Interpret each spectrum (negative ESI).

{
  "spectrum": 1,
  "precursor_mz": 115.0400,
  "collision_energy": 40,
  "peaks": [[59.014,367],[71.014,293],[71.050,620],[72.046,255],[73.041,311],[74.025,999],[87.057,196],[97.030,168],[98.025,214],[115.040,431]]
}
Composition C5H7O3-; not identified further. tR 14.6 min.

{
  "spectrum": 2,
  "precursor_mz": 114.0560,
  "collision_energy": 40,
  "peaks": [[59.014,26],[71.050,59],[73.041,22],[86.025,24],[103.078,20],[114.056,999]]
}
Ion C5H8NO2-, likely [M-H]- of C5H9NO2; structure open. Confidence 0.87. tR 14.9 min.
Peak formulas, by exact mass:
- m/z 59.014 C2H3O2- (loss of C3H5N)
- m/z 71.050 C4H7O- (loss of HNCO)
- m/z 86.025 C3H4NO2- (loss of C2H4)
- m/z 114.056 precursor
Candidates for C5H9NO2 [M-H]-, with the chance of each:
- Proline, O=C(O)C1CCCN1, p=5%
- 3-methyl-2-oxobutanamide, CC(C)C(=O)C(N)=O, p=3%
- CC1(C)C(=O)NC1O (in silico), p=3%
- not listed, p=89%

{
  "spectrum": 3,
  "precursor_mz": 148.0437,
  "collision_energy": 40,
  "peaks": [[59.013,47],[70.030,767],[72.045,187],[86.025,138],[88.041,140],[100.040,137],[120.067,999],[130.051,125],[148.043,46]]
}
Composition C5H10NO2S-; not identified further. Class: Carboxylic acids and derivatives. Confidence 0.94. The spectrum may be mixed. tR 14.9 min.
Peak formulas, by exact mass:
- m/z 59.013 C2H3O2- (loss of C3H7NS)
- m/z 70.030 C3H4NO- (loss of C2H6OS)
- m/z 72.045 C3H6NO- (loss of C2H4OS)
- m/z 86.025 C3H4NO2- (loss of C2H6S)
- m/z 88.041 C3H6NO2- (loss of C2H4S)
- m/z 100.040 C4H6NO2- (loss of CH4S)
- m/z 148.043 precursor

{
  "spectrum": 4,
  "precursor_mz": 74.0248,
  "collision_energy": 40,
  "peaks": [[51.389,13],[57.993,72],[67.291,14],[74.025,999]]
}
[M-H]- of C2H5NO2; best candidate, uncertain: Acetohydroxamic acid, CC(=O)NO. Class: Carboxylic acids and derivatives. This scan alone may not settle the call. Confidence 0.57. tR 15.0 min.
Peak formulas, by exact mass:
- m/z 57.993 CNO2- (loss of CH4)
- m/z 74.025 precursor
Candidates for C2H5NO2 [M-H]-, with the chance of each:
- Acetohydroxamic acid, CC(=O)NO, p=57%
- Glycine, NCC(=O)O, p=3%
- not listed, p=40%

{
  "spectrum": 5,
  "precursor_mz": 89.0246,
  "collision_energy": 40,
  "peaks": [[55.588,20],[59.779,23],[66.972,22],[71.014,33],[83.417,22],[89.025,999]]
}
Composition C3H5O3-; not identified further. This scan alone may not settle the call. tR 15.2 min.

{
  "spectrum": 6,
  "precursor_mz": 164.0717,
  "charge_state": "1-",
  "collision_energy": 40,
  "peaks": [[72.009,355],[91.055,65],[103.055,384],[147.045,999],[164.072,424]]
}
[M-H]- of C9H11NO2, probably Phenylalanine, NC(Cc1ccccc1)C(=O)O. Class: Carboxylic acids and derivatives. Confidence 0.74. tR 15.2 min.
Peak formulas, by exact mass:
- m/z 72.009 C2H2NO2- (loss of C7H8)
- m/z 91.055 C7H7- (loss of C2H3NO2)
- m/z 103.055 C8H7- (loss of CH3NO2)
- m/z 147.045 C9H7O2- (loss of NH3)
- m/z 164.072 precursor
Candidates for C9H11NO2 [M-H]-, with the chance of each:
- Phenylalanine, NC(Cc1ccccc1)C(=O)O, p=74%
- not listed, p=26%

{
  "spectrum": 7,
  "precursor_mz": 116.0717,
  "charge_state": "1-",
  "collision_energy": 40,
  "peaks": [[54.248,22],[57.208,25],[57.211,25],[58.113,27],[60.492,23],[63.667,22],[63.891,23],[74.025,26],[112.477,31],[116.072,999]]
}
Composition C5H10NO2-; not identified further. This scan alone may not settle the call. tR 15.2 min.

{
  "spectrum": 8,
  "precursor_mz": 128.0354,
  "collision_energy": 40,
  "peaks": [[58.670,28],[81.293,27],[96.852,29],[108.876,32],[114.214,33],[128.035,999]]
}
Composition C5H6NO3-; not identified further. This scan alone may not settle the call. tR 15.2 min.

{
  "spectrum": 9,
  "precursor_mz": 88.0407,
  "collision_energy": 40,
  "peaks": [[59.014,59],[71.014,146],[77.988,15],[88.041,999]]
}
Ion C3H6NO2-, likely [M-H]- of C3H7NO2; structure open. Confidence 0.72. tR 15.2 min.
Peak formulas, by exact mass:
- m/z 59.014 C2H3O2- (loss of CH3N)
- m/z 71.014 C3H3O2- (loss of NH3)
- m/z 88.041 precursor
Candidates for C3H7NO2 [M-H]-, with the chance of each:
- Alanine, CC(N)C(=O)O, p=5%
- 1-aminoprop-2-ene-1,2-diol, C=C(O)C(N)O, p=4%
- beta-Alanine, NCCC(=O)O, p=4%
- not listed, p=87%

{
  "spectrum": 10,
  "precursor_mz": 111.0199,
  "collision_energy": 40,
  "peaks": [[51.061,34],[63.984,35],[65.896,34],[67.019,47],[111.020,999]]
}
Composition C4H3N2O2-; not identified further. tR 15.3 min.

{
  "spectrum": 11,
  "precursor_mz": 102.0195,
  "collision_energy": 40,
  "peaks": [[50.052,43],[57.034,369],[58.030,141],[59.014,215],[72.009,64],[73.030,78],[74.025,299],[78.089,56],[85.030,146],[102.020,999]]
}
Composition C3H4NO3-; not identified further. Class: Carboxylic acids and derivatives. Confidence 1.00. tR 15.3 min.
Peak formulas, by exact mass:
- m/z 58.030 C2H4NO- (loss of CO2)
- m/z 59.014 C2H3O2- (loss of HNCO)
- m/z 72.009 C2H2NO2- (loss of CH2O)
- m/z 74.025 C2H4NO2- (loss of CO)
- m/z 102.020 precursor

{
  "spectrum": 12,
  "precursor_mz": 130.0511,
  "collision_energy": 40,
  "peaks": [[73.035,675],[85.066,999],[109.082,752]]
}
Ion formula probably C5H8NO3-. The spectrum may be mixed. tR 15.3 min.

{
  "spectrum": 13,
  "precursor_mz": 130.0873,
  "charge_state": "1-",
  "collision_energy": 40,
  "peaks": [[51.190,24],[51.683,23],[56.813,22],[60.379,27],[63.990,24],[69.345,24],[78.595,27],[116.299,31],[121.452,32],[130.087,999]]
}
Composition C6H12NO2-; not identified further. This scan alone may not settle the call. tR 15.4 min.

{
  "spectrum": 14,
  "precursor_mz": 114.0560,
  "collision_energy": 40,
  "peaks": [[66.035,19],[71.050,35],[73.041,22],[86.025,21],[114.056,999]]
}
Ion C5H8NO2-, likely [M-H]- of C5H9NO2; structure open. Confidence 0.84. tR 15.5 min.
Peak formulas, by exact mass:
- m/z 66.035 C4H4N- (loss of CH4O2)
- m/z 71.050 C4H7O- (loss of HNCO)
- m/z 86.025 C3H4NO2- (loss of C2H4)
- m/z 114.056 precursor

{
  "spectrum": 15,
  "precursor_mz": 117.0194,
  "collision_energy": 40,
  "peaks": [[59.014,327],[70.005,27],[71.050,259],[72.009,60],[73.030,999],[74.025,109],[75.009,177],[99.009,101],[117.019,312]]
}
[M-H]- of C4H6O4; best candidate, uncertain: Succinic acid, O=C(O)CCC(=O)O. Confidence 0.56. The spectrum may be mixed. tR 15.7 min.
Peak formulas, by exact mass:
- m/z 59.014 C2H3O2- (loss of C2H2O2)
- m/z 73.030 C3H5O2- (loss of CO2)
- m/z 75.009 C2H3O3- (loss of C2H2O)
- m/z 99.009 C4H3O3- (loss of H2O)
- m/z 117.019 precursor
Candidates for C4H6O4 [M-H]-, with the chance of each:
- Succinic acid, O=C(O)CCC(=O)O, p=56%
- not listed, p=44%

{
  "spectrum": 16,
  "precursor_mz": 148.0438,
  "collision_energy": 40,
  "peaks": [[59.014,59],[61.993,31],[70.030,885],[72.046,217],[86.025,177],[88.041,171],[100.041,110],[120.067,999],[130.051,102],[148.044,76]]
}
Composition C5H10NO2S-; not identified further. Class: Carboxylic acids and derivatives. Confidence 0.94. The spectrum may be mixed. tR 15.7 min.
Peak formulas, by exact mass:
- m/z 59.014 C2H3O2- (loss of C3H7NS)
- m/z 70.030 C3H4NO- (loss of C2H6OS)
- m/z 72.046 C3H6NO- (loss of C2H4OS)
- m/z 86.025 C3H4NO2- (loss of C2H6S)
- m/z 88.041 C3H6NO2- (loss of C2H4S)
- m/z 100.041 C4H6NO2- (loss of CH4S)
- m/z 148.044 precursor

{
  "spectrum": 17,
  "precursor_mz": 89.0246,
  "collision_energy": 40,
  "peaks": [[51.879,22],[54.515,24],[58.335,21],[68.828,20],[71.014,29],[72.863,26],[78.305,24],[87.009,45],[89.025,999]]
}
Ion formula probably C3H5O3-. This scan alone may not settle the call. tR 15.8 min.

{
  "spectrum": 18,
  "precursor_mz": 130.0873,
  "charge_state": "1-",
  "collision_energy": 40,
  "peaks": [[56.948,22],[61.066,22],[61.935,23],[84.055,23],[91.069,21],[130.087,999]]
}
Composition C6H12NO2-; not identified further. tR 15.8 min.

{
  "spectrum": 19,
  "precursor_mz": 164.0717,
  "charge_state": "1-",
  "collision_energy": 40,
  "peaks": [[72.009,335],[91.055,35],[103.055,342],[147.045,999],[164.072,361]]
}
[M-H]- of C9H11NO2, probably Phenylalanine, NC(Cc1ccccc1)C(=O)O. Class: Carboxylic acids and derivatives. Confidence 0.74. tR 15.8 min.
Peak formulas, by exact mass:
- m/z 72.009 C2H2NO2- (loss of C7H8)
- m/z 103.055 C8H7- (loss of CH3NO2)
- m/z 147.045 C9H7O2- (loss of NH3)
- m/z 164.072 precursor
Candidates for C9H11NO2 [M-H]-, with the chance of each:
- Phenylalanine, NC(Cc1ccccc1)C(=O)O, p=74%
- not listed, p=26%

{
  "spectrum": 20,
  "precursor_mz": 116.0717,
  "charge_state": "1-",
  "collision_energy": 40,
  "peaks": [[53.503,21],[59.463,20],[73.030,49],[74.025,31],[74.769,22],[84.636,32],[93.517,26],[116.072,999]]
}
Composition C5H10NO2-; not identified further. tR 15.8 min.

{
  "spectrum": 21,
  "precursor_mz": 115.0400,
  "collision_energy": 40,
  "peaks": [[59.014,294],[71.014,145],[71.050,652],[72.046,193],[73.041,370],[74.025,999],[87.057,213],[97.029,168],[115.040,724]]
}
Composition C5H7O3-; not identified further. tR 15.8 min.

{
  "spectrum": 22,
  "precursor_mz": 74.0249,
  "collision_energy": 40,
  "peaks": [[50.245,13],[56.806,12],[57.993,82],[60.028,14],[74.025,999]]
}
Ion formula probably C2H4NO2-. This scan alone may not settle the call. Confidence 0.80. tR 15.8 min.
Peak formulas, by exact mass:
- m/z 57.993 CNO2- (loss of CH4)
- m/z 74.025 precursor
Candidates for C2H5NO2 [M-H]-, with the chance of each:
- Acetohydroxamic acid, CC(=O)NO, p=15%
- not listed, p=85%

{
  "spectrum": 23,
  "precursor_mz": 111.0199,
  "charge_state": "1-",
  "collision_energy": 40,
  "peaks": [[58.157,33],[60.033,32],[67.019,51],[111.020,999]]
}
Composition C4H3N2O2-; not identified further. This scan alone may not settle the call. tR 15.9 min.

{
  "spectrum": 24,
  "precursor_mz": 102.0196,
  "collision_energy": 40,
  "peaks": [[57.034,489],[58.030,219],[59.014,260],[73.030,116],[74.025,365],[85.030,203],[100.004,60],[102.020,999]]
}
Composition C3H4NO3-; not identified further. tR 15.9 min.

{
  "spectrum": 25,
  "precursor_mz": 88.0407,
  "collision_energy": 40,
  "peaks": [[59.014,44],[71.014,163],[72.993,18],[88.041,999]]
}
Ion C3H6NO2-, likely [M-H]- of C3H7NO2; structure open. Confidence 0.79. tR 16.0 min.
Peak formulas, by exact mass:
- m/z 59.014 C2H3O2- (loss of CH3N)
- m/z 71.014 C3H3O2- (loss of NH3)
- m/z 88.041 precursor
Candidates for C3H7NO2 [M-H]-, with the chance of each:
- Alanine, CC(N)C(=O)O, p=27%
- beta-Alanine, NCCC(=O)O, p=7%
- not listed, p=66%

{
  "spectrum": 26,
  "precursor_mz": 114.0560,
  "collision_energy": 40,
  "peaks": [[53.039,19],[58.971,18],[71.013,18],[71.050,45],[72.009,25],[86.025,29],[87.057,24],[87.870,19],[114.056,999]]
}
Ion C5H8NO2-, likely [M-H]- of C5H9NO2; structure open. Confidence 0.87. tR 16.1 min.
Peak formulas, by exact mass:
- m/z 53.039 C4H5- (loss of CH3NO2)
- m/z 71.013 C3H3O2- (loss of C2H5N)
- m/z 71.050 C4H7O- (loss of HNCO)
- m/z 72.009 C2H2NO2- (loss of C3H6)
- m/z 86.025 C3H4NO2- (loss of C2H4)
- m/z 114.056 precursor

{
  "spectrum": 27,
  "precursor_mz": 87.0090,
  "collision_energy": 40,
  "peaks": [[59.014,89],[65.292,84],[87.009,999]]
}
Ion formula probably C3H3O3-. This ion alone may not settle the call. Confidence 0.69. tR 16.1 min.
Peak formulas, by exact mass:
- m/z 59.014 C2H3O2- (loss of CO)
- m/z 87.009 precursor

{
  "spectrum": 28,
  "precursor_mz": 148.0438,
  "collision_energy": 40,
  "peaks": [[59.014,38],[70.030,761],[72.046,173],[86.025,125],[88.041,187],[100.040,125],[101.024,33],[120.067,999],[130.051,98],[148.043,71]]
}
Composition C5H10NO2S-; not identified further. Class: Carboxylic acids and derivatives. Confidence 0.94. tR 16.1 min.
Peak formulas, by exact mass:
- m/z 70.030 C3H4NO- (loss of C2H6OS)
- m/z 72.046 C3H6NO- (loss of C2H4OS)
- m/z 86.025 C3H4NO2- (loss of C2H6S)
- m/z 88.041 C3H6NO2- (loss of C2H4S)
- m/z 100.040 C4H6NO2- (loss of CH4S)
- m/z 148.043 precursor

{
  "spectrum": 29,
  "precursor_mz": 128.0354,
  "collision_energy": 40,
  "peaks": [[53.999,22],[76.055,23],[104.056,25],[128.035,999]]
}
Ion formula probably C5H6NO3-. tR 16.4 min.

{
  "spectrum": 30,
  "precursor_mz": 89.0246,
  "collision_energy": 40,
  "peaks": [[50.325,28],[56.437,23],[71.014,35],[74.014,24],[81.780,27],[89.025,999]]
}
Composition C3H5O3-; not identified further. May be an in-source fragment. tR 16.6 min.

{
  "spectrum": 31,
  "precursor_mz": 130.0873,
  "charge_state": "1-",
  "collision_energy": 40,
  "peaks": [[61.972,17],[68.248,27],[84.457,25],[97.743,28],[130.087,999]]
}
Composition C6H12NO2-; not identified further. This scan alone may not settle the call. tR 16.6 min.

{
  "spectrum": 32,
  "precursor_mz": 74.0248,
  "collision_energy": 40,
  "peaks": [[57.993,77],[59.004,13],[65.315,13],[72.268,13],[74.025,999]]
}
Composition C2H4NO2-; not identified further. This scan alone may not settle the call. Confidence 0.93. tR 16.6 min.
Peak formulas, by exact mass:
- m/z 57.993 CNO2- (loss of CH4)
- m/z 74.025 precursor
Candidates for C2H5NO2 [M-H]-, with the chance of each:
- Acetohydroxamic acid, CC(=O)NO, p=17%
- not listed, p=83%

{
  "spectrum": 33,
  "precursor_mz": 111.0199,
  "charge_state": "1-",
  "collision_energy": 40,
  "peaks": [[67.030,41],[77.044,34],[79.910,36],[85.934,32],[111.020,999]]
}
Composition C4H3N2O2-; not identified further. tR 16.7 min.

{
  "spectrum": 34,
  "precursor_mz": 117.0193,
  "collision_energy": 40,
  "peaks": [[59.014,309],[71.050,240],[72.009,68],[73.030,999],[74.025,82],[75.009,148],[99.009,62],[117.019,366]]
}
[M-H]- of C4H6O4; best candidate, uncertain: Succinic acid, O=C(O)CCC(=O)O. Confidence 0.56. The spectrum may be mixed. tR 16.7 min.
Peak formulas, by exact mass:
- m/z 59.014 C2H3O2- (loss of C2H2O2)
- m/z 73.030 C3H5O2- (loss of CO2)
- m/z 75.009 C2H3O3- (loss of C2H2O)
- m/z 99.009 C4H3O3- (loss of H2O)
- m/z 117.019 precursor
Candidates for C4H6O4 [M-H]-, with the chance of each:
- Succinic acid, O=C(O)CCC(=O)O, p=56%
- not listed, p=44%

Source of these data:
Source: Mus musculus
Acquired on: Thermo Q Exactive Orbitrap
This injection: extract: 80% methanol; material: T cells; chromatography: HILIC; XBridge Amide (100 x 4.6mm,3.5um)
Repository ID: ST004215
